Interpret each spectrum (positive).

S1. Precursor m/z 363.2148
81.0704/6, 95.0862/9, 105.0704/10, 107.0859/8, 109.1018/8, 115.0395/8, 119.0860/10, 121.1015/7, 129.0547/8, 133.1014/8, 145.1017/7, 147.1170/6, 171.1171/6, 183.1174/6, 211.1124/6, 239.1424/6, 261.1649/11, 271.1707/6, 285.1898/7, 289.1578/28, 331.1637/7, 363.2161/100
Likely formula C19H32O5 ([M+Na]+, ion C19H32NaO5+). Another ion of the same compound would help confirm this. (p = 0.83). RT = 10.6 min.
Peak formulas, by exact mass: 81.0704 C6H9+ | 95.0862 C7H11+ | 105.0704 C8H9+ | 107.0859 C8H11+ | 109.1018 C8H13+ | 115.0395 C5H7O3+ | 119.0860 C9H11+ | 121.1015 C9H13+ | 129.0547 C6H9O3+ | 133.1014 C10H13+ | 145.1017 C11H13+ | 147.1170 C11H15+ | 171.1171 C13H15+ | 183.1174 C14H15+ | 271.1707 C18H23O2+ | 363.2161 C19H32NaO5+ precursor

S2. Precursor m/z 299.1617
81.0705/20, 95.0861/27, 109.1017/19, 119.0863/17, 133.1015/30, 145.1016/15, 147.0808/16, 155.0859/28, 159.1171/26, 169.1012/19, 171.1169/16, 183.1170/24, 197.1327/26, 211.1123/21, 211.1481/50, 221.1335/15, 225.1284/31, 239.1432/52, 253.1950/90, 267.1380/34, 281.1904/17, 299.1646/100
Ion formula probably C19H23O3+. (p = 0.64). RT = 10.4 min.
Peak formulas, by exact mass: 81.0705 C6H9+ | 95.0861 C7H11+ | 109.1017 C8H13+ | 119.0863 C9H11+ | 133.1015 C10H13+ | 145.1016 C11H13+ | 147.0808 C10H11O+ | 155.0859 C12H11+ | 159.1171 C12H15+ | 169.1012 C13H13+ | 171.1169 C13H15+ | 183.1170 C14H15+ | 197.1327 C15H17+ | 211.1123 C15H15O+ | 211.1481 C16H19+ | 221.1335 C17H17+ | 225.1284 C16H17O+ | 239.1432 C17H19O+ | 267.1380 C18H19O2+ | 299.1646 C19H23O3+ precursor

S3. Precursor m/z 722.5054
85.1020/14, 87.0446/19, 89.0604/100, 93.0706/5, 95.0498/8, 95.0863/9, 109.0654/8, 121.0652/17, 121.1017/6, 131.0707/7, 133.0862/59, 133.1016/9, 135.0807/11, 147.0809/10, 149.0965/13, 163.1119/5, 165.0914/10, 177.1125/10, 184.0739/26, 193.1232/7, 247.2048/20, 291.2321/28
Likely formula C37H68O12 ([M+NH4]+, ion C37H72NO12+). (p = 0.74). RT = 10.6 min.
Peak formulas, by exact mass: 85.1020 C6H13+ | 87.0446 C4H7O2+ | 89.0604 C4H9O2+ | 93.0706 C7H9+ | 95.0498 C6H7O+ | 95.0863 C7H11+ | 109.0654 C7H9O+ | 121.0652 C8H9O+ | 121.1017 C9H13+ | 131.0707 C6H11O3+ | 133.0862 C6H13O3+ | 133.1016 C10H13+ | 135.0807 C9H11O+ | 147.0809 C10H11O+ | 149.0965 C10H13O+ | 163.1119 C11H15O+ | 165.0914 C10H13O2+ | 177.1125 C8H17O4+ | 184.0739 C9H12O4+• | 193.1232 C12H17O2+ | 291.2321 C19H31O2+
Ranked candidates for C37H68O12 [M+NH4]+: CCCCCCCCCc1ccc(OCCOCCOCCOCCOCCOCCOCCOCCOCCOCCOCCO)cc1 (26%) | CCCCCCC(C)(C)c1ccc(OCCOCCOCCOCCOCCOCCOCCOCCOCCOCCOCCO)cc1 (8%) | something else (66%)

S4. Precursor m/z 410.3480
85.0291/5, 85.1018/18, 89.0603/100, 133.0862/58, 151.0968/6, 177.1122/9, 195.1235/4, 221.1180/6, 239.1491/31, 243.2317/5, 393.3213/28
Tentatively 2-[2-[2-[2-(2-undecoxyethoxy)ethoxy]ethoxy]ethoxy]ethanol, CCCCCCCCCCCOCCOCCOCCOCCOCCO or a related isomer (C21H44O6, [M+NH4]+). Likely class: Organooxygen compounds. (p = 0.64). RT = 10.6 min.
Peak formulas, by exact mass: 85.0291 C4H5O2+ | 85.1018 C6H13+ | 151.0968 C6H15O4+ | 195.1235 C8H19O5+ | 239.1491 C10H23O6+ | 393.3213 C21H45O6+
Ranked candidates for C21H44O6 [M+NH4]+: 2-[2-[2-[2-(2-undecoxyethoxy)ethoxy]ethoxy]ethoxy]ethanol, CCCCCCCCCCCOCCOCCOCCOCCOCCO (64%) | CC(C)CCCCCCCCOCCOCCOCCOCCOCCO (5%) | something else (31%)

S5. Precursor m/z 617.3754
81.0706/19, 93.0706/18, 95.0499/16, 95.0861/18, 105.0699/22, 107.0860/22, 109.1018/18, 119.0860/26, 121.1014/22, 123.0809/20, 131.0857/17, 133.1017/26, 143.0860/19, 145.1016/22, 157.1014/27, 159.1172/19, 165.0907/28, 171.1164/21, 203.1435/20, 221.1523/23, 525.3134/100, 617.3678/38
Candidate ion formulas, none certain: C29H53N4O10+ (95% of fragment height). By mass alone: 159.1172 C12H15+, 157.1014 C12H13+, 145.1016 C11H13+, 143.0860 C11H11+, 133.1017 C10H13+, 131.0857 C10H11+, 123.0809 C8H11O+, 121.1014 C9H13+, 119.0860 C9H11+, 109.1018 C8H13+, 107.0860 C8H11+, 105.0699 C8H9+, 95.0861 C7H11+, 95.0499 C6H7O+, 93.0706 C7H9+, 81.0706 C6H9+. RT = 10.4 min

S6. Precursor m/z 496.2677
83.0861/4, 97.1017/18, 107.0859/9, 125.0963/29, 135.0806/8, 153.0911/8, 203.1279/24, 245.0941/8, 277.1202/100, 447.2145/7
Likely formula C23H39ClO8 ([M+NH4]+, ion C23H43ClNO8+). Likely class: Carboxylic acids and derivatives. (p = 0.78). RT = 10.6 min.
Peak formulas, by exact mass: 83.0861 C6H11+ | 97.1017 C7H13+ | 107.0859 C8H11+ | 125.0963 C8H13O+ | 135.0806 C9H11O+ | 153.0911 C9H13O2+ | 203.1279 C10H19O4+ | 245.0941 C12H18ClO3+ | 277.1202 C13H22ClO4+

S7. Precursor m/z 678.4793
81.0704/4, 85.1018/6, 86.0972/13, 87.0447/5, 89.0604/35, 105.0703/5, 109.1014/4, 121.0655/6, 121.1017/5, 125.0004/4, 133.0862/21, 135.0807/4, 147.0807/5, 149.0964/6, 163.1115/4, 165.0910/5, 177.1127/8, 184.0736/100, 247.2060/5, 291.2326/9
By mass alone: 149.0964 C10H13O+, 133.0862 C6H13O3+, 121.0655 C8H9O+, 89.0604 C4H9O2+, 87.0447 C4H7O2+, 86.0972 C5H12N+, 85.1018 C6H13+. RT = 10.7 min

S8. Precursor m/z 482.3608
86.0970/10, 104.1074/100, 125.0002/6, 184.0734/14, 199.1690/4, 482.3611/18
Likely the lipid LPC O-16:0 (C24H52NO6P, [M+H]+). (p = 0.79). RT = 10.5 min.
Peak formulas, by exact mass: 86.0970 C5H12N+ | 104.1074 C5H14NO+ | 125.0002 C2H6O4P+ | 184.0734 C5H15NO4P+ | 199.1690 C12H23O2+ | 482.3611 C24H53NO6P+ precursor

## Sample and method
Source given for the study: environmental samples
Acquired on: Q Exactive
Run details: setting: California Current Ecosystem, open ocean; material: seawater dissolved organic matter; extract: solid-phase extraction, PPL cartridge
Project: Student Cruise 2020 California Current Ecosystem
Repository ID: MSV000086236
